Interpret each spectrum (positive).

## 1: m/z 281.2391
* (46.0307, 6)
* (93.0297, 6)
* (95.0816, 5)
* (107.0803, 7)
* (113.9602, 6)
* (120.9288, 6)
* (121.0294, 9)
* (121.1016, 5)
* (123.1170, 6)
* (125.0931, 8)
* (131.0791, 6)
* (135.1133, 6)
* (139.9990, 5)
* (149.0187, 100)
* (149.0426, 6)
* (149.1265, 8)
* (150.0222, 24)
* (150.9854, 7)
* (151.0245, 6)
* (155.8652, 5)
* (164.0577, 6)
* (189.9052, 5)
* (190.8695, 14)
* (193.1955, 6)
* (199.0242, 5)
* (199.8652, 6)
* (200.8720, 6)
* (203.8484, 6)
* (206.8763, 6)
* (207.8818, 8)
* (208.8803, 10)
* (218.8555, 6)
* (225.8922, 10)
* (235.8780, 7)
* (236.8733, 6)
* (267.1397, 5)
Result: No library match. No formula scored well. RT = 2.5 min

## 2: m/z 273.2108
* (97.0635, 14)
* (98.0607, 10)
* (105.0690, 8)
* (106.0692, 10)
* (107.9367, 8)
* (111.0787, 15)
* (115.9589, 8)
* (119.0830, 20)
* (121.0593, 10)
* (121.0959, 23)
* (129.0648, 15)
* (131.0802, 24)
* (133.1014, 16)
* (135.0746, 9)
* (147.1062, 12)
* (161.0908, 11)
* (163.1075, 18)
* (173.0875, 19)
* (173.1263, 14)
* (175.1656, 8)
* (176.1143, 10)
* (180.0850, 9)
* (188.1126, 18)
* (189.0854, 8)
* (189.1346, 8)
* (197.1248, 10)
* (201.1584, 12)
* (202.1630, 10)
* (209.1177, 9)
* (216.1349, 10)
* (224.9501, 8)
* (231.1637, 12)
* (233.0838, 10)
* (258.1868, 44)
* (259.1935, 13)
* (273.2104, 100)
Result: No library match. No formula scored well. Precursor loses C3H6 to 231.1637. RT = 2.7 min

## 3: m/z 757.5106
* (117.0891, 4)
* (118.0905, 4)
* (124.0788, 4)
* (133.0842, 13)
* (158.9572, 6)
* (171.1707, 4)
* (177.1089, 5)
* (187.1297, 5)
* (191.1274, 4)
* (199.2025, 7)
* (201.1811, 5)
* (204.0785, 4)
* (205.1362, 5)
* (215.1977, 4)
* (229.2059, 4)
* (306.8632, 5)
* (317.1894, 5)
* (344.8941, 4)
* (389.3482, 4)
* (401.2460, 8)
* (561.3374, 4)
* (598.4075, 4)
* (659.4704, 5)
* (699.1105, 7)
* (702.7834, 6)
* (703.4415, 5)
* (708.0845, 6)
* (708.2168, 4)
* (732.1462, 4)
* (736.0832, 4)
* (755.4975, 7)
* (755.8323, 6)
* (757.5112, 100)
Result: Best ion formula, uncertain: C43H75NaO7P+. Another ion of the same compound would help confirm this. RT = 3.0 min

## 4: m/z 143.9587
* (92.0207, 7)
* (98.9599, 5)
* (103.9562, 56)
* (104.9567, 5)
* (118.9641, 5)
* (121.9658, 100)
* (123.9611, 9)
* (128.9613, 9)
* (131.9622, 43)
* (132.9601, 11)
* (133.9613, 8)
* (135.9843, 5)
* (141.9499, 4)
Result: Reads as inorganic or metal-containing ion. (p = 0.80). RT = 3.2 min

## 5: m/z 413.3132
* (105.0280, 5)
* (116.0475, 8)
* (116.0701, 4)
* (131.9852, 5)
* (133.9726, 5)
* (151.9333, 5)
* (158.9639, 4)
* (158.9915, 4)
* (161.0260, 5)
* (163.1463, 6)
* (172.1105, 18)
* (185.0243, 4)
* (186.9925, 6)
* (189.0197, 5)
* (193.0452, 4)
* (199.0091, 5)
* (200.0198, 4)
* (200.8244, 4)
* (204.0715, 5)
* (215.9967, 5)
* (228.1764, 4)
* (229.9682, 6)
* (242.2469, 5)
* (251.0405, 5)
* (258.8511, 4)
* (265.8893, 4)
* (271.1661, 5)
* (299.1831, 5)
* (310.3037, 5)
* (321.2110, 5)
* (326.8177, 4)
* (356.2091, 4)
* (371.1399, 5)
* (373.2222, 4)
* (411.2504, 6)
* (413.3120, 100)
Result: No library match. Tentative formulas, best first: C19H46N2O5P+ (score 0.09, explains 62%). Low-mass fragments fit 116.0701 C5H10NO2+. RT = 6.7 min

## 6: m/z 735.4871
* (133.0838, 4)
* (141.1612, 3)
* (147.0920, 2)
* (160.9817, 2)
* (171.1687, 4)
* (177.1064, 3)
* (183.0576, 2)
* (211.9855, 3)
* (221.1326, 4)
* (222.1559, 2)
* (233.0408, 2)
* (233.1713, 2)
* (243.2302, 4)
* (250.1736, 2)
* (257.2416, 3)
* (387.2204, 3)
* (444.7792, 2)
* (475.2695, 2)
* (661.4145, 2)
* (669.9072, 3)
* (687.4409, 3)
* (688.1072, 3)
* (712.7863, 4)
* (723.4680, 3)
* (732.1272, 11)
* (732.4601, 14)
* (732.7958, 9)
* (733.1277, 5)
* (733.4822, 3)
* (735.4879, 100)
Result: Best ion formula, uncertain: C38H71O13+. RT = 7.1 min

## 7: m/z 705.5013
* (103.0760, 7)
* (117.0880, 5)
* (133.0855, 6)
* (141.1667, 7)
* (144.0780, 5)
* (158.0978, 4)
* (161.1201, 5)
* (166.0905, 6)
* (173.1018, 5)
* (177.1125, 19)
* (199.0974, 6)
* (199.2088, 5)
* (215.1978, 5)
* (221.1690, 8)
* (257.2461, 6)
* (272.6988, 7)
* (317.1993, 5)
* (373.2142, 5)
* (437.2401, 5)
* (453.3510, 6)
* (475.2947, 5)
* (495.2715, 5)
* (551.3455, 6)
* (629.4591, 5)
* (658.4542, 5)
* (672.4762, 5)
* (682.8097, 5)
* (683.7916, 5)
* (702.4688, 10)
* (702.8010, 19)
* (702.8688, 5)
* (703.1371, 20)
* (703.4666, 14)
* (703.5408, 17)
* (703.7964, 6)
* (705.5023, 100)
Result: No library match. No formula scored well. Low-mass fragments fit 173.1018 C6H13N4O2+, 103.0760 C5H11O2+. RT = 11.1 min

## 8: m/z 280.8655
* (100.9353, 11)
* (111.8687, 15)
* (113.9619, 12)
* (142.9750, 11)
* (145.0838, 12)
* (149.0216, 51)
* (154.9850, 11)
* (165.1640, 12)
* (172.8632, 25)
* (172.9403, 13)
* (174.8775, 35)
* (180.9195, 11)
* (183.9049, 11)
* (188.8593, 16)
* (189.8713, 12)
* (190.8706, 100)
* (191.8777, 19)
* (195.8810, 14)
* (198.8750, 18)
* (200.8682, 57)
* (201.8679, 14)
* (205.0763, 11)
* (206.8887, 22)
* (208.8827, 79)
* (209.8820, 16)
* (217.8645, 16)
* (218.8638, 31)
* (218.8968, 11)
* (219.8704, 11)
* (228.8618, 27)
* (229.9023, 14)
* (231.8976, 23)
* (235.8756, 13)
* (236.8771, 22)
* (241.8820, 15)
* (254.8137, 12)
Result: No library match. No formula scored well. Precursor loses CO2 to 236.8771. RT = 11.5 min

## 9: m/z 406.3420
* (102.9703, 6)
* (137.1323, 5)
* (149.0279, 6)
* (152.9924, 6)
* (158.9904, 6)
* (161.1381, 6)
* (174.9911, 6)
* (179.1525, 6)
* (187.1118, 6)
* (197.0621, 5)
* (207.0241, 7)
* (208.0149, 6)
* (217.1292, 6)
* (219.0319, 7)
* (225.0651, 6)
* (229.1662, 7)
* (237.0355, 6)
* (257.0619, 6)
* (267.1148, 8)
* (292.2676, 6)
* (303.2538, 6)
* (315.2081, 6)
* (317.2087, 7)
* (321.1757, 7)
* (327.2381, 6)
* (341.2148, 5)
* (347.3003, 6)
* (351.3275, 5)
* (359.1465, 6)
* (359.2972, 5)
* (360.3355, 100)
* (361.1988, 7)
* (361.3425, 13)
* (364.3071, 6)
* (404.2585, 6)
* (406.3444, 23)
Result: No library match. Tentative formulas, best first: C24H44N3O2+ (score 0.17, explains 44%). Precursor loses CH2O2 to 360.3355. Low-mass fragments fit 161.1381 C6H17N4O+, 137.1323 C10H17+. RT = 18.8 min

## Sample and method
Mass spectrometer: maXis
Run type: blank
Method: aqueous extract, maXis
Title: Human dataset
Tags: Human, Gastrointestinal tract
MassIVE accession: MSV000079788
